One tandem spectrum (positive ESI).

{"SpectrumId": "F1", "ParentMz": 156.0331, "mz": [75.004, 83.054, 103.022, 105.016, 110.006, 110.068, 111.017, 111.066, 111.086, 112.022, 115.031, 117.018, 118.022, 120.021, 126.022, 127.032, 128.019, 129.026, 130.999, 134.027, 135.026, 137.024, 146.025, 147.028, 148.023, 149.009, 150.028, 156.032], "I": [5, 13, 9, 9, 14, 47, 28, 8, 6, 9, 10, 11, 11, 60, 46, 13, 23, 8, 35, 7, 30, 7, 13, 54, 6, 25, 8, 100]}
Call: Precursor loses CH2O to 126.022. Retention time: 13 s.

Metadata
Species: Homo sapiens
MS platform: maXis
Clinical group: healthy
Material: skin
Dataset: DrugMetabolism
Keywords: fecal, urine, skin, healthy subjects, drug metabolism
